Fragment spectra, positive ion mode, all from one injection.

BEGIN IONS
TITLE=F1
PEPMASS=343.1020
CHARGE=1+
181.0493 100 C9H9O4+ (loss of C6H10O5)
114.0915 15
182.0527 12
140.0467 7
99.0444 6 C5H7O2+
155.0701 6 C8H11O3+ (loss of C7H8O6)
109.0651 5 C7H9O+
85.0289 5 C4H5O2+
95.0495 4
107.0857 4
END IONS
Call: Ion C15H19O9+, likely [M+H]+ of C15H18O9; structure open. tR 195 s.

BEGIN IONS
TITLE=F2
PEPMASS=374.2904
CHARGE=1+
311.2211 100 C18H31O4+ (loss of C2H9NO)
211.1690 81 C13H23O2+ (loss of C7H17NO3)
293.2106 77 C18H29O3+ (loss of C2H11NO2)
114.0915 71
193.1585 51 C13H21O+ (loss of C7H19NO4)
125.0961 35
155.1065 32 C9H15O2+
275.2002 31 C18H27O2+ (loss of C2H13NO3)
127.1117 28 C8H15O+
107.0858 26 C8H11+
END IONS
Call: Best ion formula, uncertain: C20H40NO5+. A better scan would help confirm this. tR 203 s.

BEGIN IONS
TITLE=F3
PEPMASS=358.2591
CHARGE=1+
209.1170 100
295.1900 84 C17H27O4+ (loss of C2H9NO)
114.0916 72
99.0444 28 C5H7O2+
313.1983 26
137.0597 22 C8H9O2+
296.1933 21
109.0650 21 C7H9O+
127.1119 21 C8H15O+
107.0858 20 C8H11+
END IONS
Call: Best ion formula, uncertain: C19H36NO5+. A better scan would help confirm this. tR 209 s.

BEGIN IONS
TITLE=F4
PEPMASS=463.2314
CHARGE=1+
114.0915 100
107.0494 92 C7H7O+
131.0491 27 C9H7O+
173.0596 23 C11H9O2+
187.1115 23 C13H15O+
307.1691 18
349.1793 16 C23H25O3+ (loss of C2H10O5)
133.0647 16 C9H9O+
147.0802 15 C10H11O+
228.1592 15
END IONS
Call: Ion formula C25H35O8+; adduct and structure open. tR 198 s.

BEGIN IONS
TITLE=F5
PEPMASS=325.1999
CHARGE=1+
99.0444 100 C5H7O2+
114.0916 82
123.0805 69
109.0650 63 C7H9O+
107.0858 59 C8H11+
125.0962 58
133.1011 54 C10H13+ (loss of C8H16O5)
127.1118 53 C8H15O+ (loss of C10H14O4)
93.0703 49 C7H9+
95.0859 49 C7H11+
END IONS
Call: Best ion formula, uncertain: C18H29O5+. A better scan would help confirm this. tR 202 s.

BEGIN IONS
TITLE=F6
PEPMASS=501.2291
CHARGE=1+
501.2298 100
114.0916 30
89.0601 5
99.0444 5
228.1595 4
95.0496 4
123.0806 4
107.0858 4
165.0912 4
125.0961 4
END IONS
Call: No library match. Candidate ion formulas, none certain: C19H37N2O13+, score 0.45. Low-mass fragments fit 114.0916 C6H12NO+, 107.0858 C8H11+, 99.0444 C5H7O2+, 95.0496 C6H7O+, 89.0601 C4H9O2+. tR 213 s.

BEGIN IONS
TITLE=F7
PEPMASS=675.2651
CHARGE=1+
151.0389 100 C8H7O3+
114.0915 17
137.0596 14 C8H9O2+
169.0494 12 C8H9O4+
152.0422 9
313.0916 8 C14H17O8+
181.0494 7 C9H9O4+
163.0752 6 C10H11O2+
228.1591 5
125.0597 5 C7H9O2+
END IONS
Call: [M+H]+ of C34H42O14; a weak lead is COc1cc(CC(CO)C(CO)Cc2ccc(OC3OC(COC(=O)c4ccc(O)c(OC)c4)C(O)C(O)C3O)c(OC)c2)ccc1O or something close to it. Likely class: Lignan glycosides. tR 195 s.
Possible structures for C34H42O14 [M+H]+ (probability): COc1cc(CC(CO)C(CO)Cc2ccc(OC3OC(COC(=O)c4ccc(O)c(OC)c4)C(O)C(O)C3O)c(OC)c2)ccc1O 0.41 | something else 0.59

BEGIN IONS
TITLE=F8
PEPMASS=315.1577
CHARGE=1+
279.1373 100 C19H19O2+ (loss of 2 H2O)
211.0750 75 C14H11O2+ (loss of C5H12O2)
225.0907 32 C15H13O2+ (loss of C4H10O2)
280.1407 28
237.0906 27 C16H13O2+ (loss of C3H10O2)
107.0493 16 C7H7O+
114.0915 16
109.0649 16 C7H9O+
212.0783 15
149.0596 13 C9H9O2+ (loss of C10H14O2)
END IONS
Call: Best ion formula, uncertain: C19H23O4+. A better scan would help confirm this. tR 188 s.
Possible structures for C19H22O4 [M+H]+ (probability): Oc1ccc2cc1Oc1ccc(cc1)CCC(O)CC(O)CC2 0.22 | Oc1ccc2cc1Oc1ccc(cc1)CCCCC(O)C(O)C2 (in silico) 0.04 | something else 0.74

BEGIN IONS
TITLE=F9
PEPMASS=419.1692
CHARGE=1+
330.1092 100 C18H18O6+•
315.0856 62 C17H15O6+ (loss of C5H12O2)
114.0915 62
167.0700 55 C9H11O3+
331.1129 29
205.0857 28 C12H13O3+
217.0857 25 C13H13O3+
173.0595 19 C11H9O2+
316.0891 16
383.1482 16 C22H23O6+ (loss of 2 H2O)
END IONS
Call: [M+H]+ of C22H26O8; probably syringaresinol, COc1cc(C2OCC3C(c4cc(OC)c(O)c(OC)c4)OCC23)cc(OC)c1O or a near isomer. tR 199 s.
Possible structures for C22H26O8 [M+H]+ (probability): syringaresinol, COc1cc(C2OCC3C(c4cc(OC)c(O)c(OC)c4)OCC23)cc(OC)c1O 0.33 | something else 0.67

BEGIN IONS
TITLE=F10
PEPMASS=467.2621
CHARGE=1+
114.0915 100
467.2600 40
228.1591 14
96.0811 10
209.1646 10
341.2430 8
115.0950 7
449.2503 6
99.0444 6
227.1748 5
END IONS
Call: Best ion formula, uncertain: C23H40NaO8+. A better scan would help confirm this. Some main peaks are unassigned, so the spectrum may be mixed. tR 202 s.

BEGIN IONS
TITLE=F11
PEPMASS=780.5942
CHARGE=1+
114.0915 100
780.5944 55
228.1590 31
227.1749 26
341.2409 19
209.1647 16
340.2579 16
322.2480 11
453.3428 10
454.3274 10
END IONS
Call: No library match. No formula scored well. Low-mass fragments fit 114.0915 C6H12NO+. tR 187 s.

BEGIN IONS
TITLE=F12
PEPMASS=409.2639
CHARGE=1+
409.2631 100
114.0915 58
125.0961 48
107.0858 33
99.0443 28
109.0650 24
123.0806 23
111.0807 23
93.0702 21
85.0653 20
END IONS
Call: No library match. No formula scored well. Low-mass fragments fit 114.0915 C6H12NO+, 111.0807 C7H11O+, 109.0650 C7H9O+, 107.0858 C8H11+, 99.0443 C5H7O2+, 93.0702 C7H9+, 85.0653 C5H9O+. tR 214 s.

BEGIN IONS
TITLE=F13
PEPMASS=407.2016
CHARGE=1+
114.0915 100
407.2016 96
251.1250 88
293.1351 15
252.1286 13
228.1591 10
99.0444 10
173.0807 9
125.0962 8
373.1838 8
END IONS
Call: Best ion formula, uncertain: C20H32NaO7+. A better scan would help confirm this. tR 200 s.

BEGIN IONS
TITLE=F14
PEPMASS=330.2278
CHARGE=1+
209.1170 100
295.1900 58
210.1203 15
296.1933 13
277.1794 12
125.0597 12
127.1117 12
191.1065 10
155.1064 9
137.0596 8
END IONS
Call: Ion C17H32NO5+, likely [M+NH4]+ of C17H28O5; structure open. Some main peaks are unassigned, so the spectrum may be mixed. tR 208 s.

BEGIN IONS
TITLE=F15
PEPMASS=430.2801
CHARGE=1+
114.0915 100
99.0444 18 C5H7O2+
109.0650 12 C7H9O+
349.2007 12 C20H29O5+ (loss of C2H11NO2)
123.0805 12
183.1016 11 C10H15O3+
125.0961 11
228.1592 11 C12H22NO3+
96.0811 10
165.0910 10 C10H13O2+
END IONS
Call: Ion formula C22H40NO7+; adduct and structure open. A better scan would help confirm this. tR 203 s.

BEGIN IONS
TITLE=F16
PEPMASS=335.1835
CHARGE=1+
335.1825 100 precursor
114.0915 21
125.0961 6
109.0650 5 C7H9O+
107.0859 5 C8H11+
123.0805 5
95.0859 4 C7H11+
151.1117 4 C10H15O+ (loss of C7H13NaO4)
93.0702 4 C7H9+
149.0959 4 C10H13O+ (loss of C7H15NaO4)
END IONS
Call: Ion C17H28NaO5+, likely [M+Na]+ of C17H28O5; structure open. A better scan would help confirm this. tR 208 s.

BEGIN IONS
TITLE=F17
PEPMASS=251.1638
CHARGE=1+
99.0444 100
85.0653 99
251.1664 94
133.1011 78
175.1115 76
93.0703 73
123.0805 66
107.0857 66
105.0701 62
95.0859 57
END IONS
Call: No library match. No formula scored well. Low-mass fragments fit 133.1011 C10H13+, 107.0857 C8H11+, 105.0701 C8H9+, 99.0444 C5H7O2+, 95.0859 C7H11+, 93.0703 C7H9+, 85.0653 C5H9O+. tR 193 s.

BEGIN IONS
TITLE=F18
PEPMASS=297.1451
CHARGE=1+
133.0647 100 C9H9O+ (loss of C8H13NaO2)
107.0494 51 C7H7O+ (loss of C10H15NaO2)
134.0680 11
114.0915 8
105.0701 7 C8H9+ (loss of C9H13NaO3)
191.1063 7 C12H15O2+ (loss of C5H7NaO)
123.0805 6
177.0908 5 C11H13O2+ (loss of C6H9NaO)
111.0806 5 C7H11O+ (loss of C10H11NaO2)
108.0527 4
END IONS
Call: Best ion formula, uncertain: C17H22NaO3+. Another ion of the same compound would help confirm this. tR 205 s.

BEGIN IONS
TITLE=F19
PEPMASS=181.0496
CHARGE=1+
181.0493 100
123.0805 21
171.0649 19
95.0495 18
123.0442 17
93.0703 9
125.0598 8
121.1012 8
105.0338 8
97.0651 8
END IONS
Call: Ion formula C9H9O4+; adduct and structure open. tR 193 s.

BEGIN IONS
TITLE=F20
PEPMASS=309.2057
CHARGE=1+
114.0915 100
99.0443 45 C5H7O2+
125.0961 38
107.0857 33 C8H11+
209.1661 33
123.0805 30
127.1117 27 C8H15O+ (loss of C10H14O3)
226.1911 27
121.1012 25
109.0650 24 C7H9O+
END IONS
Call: Ion formula C18H29O4+; adduct and structure open. tR 190 s.

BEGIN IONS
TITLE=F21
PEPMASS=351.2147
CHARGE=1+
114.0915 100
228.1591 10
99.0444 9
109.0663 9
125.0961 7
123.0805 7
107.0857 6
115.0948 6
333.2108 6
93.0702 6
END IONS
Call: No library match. No formula scored well. Low-mass fragments fit 114.0915 C6H12NO+, 107.0857 C8H11+, 99.0444 C5H7O2+, 93.0702 C7H9+. tR 188 s.

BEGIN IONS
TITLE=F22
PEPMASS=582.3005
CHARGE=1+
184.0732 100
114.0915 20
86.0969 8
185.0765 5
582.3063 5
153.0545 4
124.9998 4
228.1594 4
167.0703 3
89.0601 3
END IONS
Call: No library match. No formula scored well. Low-mass fragments fit 114.0915 C6H12NO+, 86.0969 C5H12N+. tR 210 s.

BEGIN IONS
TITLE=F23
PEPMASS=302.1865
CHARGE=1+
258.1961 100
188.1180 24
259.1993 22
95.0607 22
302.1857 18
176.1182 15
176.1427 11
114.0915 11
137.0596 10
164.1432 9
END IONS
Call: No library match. Candidate ion formulas, none certain: C17H24N3O2+, score 0.85. The first would be C17H23N3O2 as [M+H]+. Assuming C17H24N3O2+: assigned ions: 258.1961 C16H24N3+, 188.1180 C11H14N3+, 176.1427 C12H18N+, 176.1182 C10H14N3+, 164.1432 C11H18N+, 137.0596 C8H9O2+, 114.0915 C6H12NO+, 95.0607 C5H7N2+. Precursor loses CO2 to 258.1961. tR 195 s.

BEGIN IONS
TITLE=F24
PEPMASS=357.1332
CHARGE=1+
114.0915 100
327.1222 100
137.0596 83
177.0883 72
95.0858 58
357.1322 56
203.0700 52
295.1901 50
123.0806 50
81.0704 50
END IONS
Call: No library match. No formula scored well. Precursor loses CH2O to 327.1222. Low-mass fragments fit 114.0915 C6H12NO+, 95.0858 C7H11+, 81.0704 C6H9+. tR 213 s.

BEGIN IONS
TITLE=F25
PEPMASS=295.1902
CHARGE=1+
109.0650 100 C7H9O+ (loss of C10H18O3)
99.0444 95 C5H7O2+ (loss of C12H20O2)
125.0961 94
237.0907 93
209.1168 84 C12H17O3+ (loss of C5H10O)
114.0914 80
153.0908 75 C9H13O2+ (loss of C8H14O2)
111.0806 72 C7H11O+ (loss of C10H16O3)
107.0857 71 C8H11+ (loss of C9H16O4)
167.1064 69 C10H15O2+ (loss of C7H12O2)
END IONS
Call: Ion C17H27O4+, likely [M+H]+ of C17H26O4; structure open. tR 193 s.

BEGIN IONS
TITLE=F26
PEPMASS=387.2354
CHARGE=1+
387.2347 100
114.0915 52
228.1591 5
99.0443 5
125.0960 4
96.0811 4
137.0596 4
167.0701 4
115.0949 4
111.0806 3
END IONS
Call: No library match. No formula scored well. Low-mass fragments fit 114.0915 C6H12NO+, 111.0806 C7H11O+, 99.0443 C5H7O2+, 96.0811 C6H10N+. tR 200 s.

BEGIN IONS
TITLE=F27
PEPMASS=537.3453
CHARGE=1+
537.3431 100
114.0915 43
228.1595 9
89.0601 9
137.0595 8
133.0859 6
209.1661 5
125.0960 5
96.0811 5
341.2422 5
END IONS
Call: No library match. No formula scored well. Low-mass fragments fit 133.0859 C6H13O3+, 114.0915 C6H12NO+, 96.0811 C6H10N+, 89.0601 C4H9O2+. tR 212 s.

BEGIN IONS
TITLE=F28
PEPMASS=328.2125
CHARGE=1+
114.0915 100 C6H12NO+
100.0760 25 C5H10NO+
99.0444 12 C5H7O2+
107.0858 11 C8H11+
228.1592 11 C12H22NO3+ (loss of C5H8O2)
125.0961 11
127.1118 10 C8H15O+
155.1065 10 C9H15O2+ (loss of C8H15NO3)
183.1015 9 C10H15O3+ (loss of C7H15NO2)
189.1300 9
END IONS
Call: Best ion formula, uncertain: C17H30NO5+. Possibly formed in the source. tR 186 s.

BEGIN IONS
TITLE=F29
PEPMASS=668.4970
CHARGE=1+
114.0915 100 C6H12NO+
228.1590 51 C12H22NO3+
668.4948 43 precursor
341.2424 28
209.1647 14 C12H21N2O+
454.3269 13 C24H44N3O5+
184.0731 12 C9H12O4+•
227.1750 11 C12H23N2O2+
567.4133 9 C30H55N4O6+ (loss of C5H11NO)
96.0811 8 C6H10N+
END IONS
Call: Ion C35H66N5O7+, likely [M+H]+ of C35H65N5O7; structure open. tR 196 s.
Possible structures for C35H65N5O7 [M+H]+ (probability): CCCCC(=O)NCCCCCC(=O)NCCCCCC(=O)NCCCCCC(=O)NCCCCCC(=O)NCCCCCC(=O)O (in silico) 0.07 | CC(C)CC(=O)NCCCCCC(=O)NCCCCCC(=O)NCCCCCC(=O)NCCCCCC(=O)NCCCCCC(=O)O (in silico) 0.03 | something else 0.90

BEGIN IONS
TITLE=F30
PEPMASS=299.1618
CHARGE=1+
114.0916 100
199.0728 52 C6H16O5P+ (loss of C6H12O)
101.0964 27 C6H13O+ (loss of C6H15O5P)
107.0494 21 C7H7O+ (loss of C5H21O5P)
83.0861 19 C6H11+
99.0444 19 C5H7O2+
299.1615 16 precursor
254.2110 11
98.9846 10 H4O4P+
111.0444 10 C6H7O2+ (loss of C6H21O4P)
END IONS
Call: Best ion formula, uncertain: C12H28O6P+. tR 201 s.

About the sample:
Listed for the study as a whole: Homo sapiens, environmental samples
Instrument: Orbitrap (Q-Exactive)
Preparation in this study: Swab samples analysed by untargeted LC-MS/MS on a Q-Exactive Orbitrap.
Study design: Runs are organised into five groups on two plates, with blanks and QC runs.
Material: swab
